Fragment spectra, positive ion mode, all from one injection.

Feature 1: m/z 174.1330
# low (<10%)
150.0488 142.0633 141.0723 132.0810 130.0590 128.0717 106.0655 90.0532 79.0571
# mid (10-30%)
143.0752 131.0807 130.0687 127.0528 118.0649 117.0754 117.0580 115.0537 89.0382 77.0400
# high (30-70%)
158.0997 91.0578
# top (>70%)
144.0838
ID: Unknown. RT 520 s.

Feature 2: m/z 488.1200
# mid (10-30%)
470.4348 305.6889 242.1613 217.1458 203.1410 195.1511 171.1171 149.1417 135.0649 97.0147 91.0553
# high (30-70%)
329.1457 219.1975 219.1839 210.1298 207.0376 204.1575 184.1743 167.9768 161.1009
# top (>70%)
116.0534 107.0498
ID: Fragments with one fitting formula: 107.0498 C7H7O+, 91.0553 C7H7+. RT 522 s.

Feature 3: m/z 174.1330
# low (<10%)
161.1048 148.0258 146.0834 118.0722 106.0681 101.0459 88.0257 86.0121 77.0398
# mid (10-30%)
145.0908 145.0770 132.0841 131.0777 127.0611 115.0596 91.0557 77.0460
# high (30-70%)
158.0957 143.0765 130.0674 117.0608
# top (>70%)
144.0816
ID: Mass differences fit C3H9N to 115.0596. RT 511 s.

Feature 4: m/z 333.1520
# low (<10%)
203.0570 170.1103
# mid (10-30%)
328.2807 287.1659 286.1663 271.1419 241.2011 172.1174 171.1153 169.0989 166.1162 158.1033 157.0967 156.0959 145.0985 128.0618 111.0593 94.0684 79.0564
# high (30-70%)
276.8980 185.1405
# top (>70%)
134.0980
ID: No annotation. RT 506 s.

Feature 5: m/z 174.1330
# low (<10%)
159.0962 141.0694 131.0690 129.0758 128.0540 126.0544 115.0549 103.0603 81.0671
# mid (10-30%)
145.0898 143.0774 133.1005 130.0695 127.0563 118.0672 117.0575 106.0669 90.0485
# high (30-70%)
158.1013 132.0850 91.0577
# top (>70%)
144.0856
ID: Mass differences fit C3H6 to 132.0850. Formula candidates: C9H20NS+, score 0.38. RT 511 s.

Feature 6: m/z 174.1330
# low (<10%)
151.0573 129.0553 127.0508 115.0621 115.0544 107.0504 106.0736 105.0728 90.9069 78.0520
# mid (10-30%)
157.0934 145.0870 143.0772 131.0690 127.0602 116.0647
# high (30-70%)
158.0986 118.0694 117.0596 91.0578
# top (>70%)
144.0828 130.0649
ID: Mass differences fit C4H8 to 118.0694. RT 505 s.

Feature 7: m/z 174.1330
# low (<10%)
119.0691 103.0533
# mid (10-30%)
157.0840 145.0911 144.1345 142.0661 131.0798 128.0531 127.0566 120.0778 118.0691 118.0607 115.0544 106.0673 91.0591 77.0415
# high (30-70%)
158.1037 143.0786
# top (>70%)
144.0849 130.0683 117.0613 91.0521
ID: Mass differences fit C4H8 to 118.0691. RT 513 s.

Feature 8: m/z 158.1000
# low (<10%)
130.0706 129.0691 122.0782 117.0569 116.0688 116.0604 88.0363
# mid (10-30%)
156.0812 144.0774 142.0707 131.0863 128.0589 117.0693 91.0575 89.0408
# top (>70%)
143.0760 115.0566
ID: Unassigned. RT 519 s.

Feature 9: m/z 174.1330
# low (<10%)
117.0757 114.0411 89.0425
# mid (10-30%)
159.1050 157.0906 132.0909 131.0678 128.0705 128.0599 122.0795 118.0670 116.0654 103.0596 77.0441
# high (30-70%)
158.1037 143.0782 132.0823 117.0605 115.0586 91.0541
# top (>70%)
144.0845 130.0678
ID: Mass differences fit C3H9N to 115.0586. RT 516 s.

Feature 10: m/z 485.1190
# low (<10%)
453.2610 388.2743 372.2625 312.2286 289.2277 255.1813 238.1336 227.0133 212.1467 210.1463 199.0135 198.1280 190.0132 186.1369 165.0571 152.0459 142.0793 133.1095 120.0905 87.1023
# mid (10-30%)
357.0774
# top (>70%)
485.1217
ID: Fragments with one fitting formula: 152.0459 C6H6N3O2+. RT 528 s.

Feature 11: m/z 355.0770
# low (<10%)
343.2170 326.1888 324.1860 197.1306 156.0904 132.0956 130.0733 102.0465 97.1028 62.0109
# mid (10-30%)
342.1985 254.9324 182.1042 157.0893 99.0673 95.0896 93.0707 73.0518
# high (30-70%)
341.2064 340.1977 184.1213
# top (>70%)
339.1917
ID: Fragments with one fitting formula: 99.0673 C3H7N4+, 93.0707 C7H9+. RT 525 s.

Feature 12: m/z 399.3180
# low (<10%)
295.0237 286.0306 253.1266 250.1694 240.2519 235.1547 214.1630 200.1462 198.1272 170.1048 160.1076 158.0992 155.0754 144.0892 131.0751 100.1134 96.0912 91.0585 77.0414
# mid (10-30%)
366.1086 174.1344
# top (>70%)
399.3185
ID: Fragments with one fitting formula: 170.1048 C6H12N5O+, 100.1134 C6H14N+. RT 509 s.

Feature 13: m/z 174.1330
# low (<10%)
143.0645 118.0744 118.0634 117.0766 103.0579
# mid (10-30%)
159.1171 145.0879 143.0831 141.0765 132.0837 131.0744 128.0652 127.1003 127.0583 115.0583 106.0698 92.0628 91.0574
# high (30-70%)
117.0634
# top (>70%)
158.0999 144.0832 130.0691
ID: Mass differences fit C3H9N to 115.0583, C5H8 to 106.0698. RT 522 s.

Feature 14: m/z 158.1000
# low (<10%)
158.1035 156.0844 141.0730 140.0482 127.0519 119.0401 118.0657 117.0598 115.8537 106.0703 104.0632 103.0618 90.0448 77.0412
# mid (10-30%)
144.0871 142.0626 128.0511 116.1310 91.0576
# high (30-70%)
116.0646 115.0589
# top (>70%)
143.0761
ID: Fragments with one fitting formula: 128.0511 C9H6N+. RT 517 s.

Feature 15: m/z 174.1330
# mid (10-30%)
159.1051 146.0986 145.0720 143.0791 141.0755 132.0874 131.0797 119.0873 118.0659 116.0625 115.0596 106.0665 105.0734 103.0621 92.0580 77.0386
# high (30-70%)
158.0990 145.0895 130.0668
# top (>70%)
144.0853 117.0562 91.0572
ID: Mass differences fit C3H9N to 115.0596. RT 516 s.

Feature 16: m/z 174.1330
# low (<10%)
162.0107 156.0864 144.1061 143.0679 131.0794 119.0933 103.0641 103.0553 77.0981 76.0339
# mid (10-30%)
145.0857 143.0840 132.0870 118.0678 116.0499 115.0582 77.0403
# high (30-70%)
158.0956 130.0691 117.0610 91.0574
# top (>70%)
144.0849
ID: Mass differences fit C3H9N to 115.0582. RT 514 s.

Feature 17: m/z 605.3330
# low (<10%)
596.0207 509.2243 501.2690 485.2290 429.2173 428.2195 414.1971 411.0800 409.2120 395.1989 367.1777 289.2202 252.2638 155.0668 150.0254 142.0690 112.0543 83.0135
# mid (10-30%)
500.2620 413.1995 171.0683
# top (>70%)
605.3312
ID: Fragments with one fitting formula: 83.0135 C4H3O2+. RT 506 s.

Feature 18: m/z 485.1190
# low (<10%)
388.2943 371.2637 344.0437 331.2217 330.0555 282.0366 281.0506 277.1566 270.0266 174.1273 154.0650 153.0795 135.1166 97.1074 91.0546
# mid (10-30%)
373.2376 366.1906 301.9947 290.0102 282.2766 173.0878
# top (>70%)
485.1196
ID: Mass differences fit C8H13NO5 to 282.0366. Fragments with one fitting formula: 91.0546 C7H7+. RT 527 s.

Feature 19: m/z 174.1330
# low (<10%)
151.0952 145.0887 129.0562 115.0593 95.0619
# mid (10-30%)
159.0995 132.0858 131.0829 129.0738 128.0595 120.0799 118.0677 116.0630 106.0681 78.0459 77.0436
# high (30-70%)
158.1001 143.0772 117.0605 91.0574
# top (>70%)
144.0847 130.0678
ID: Mass differences fit C3H6 to 132.0858, C2H7N to 129.0738. RT 514 s.

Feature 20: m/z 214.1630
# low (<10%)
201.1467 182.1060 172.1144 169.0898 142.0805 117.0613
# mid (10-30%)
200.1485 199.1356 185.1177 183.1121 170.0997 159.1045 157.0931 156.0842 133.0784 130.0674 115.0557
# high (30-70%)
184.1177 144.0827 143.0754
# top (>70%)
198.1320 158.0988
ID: Mass differences fit C4H8 to 158.0988. RT 519 s.

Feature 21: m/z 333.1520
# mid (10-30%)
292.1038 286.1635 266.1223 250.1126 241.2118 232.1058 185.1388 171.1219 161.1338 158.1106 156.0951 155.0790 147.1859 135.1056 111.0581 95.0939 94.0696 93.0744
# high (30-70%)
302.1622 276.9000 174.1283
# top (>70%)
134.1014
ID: Fragments with one fitting formula: 161.1338 C12H17+. RT 507 s.

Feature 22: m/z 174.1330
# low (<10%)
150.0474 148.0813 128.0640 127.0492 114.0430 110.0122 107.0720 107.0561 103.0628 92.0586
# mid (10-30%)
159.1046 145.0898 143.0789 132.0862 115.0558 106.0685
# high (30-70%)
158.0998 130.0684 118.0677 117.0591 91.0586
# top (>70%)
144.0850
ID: Mass differences fit C3H6 to 132.0862. RT 520 s.

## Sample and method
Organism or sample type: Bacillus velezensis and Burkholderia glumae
Instrument: Xevo G2 Q-Tof
Preparation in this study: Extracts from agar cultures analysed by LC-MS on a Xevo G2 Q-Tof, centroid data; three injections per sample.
Sample metadata: treatment: co-culture with B. glumae; setting: co-culture zone, B. velezensis side
Study: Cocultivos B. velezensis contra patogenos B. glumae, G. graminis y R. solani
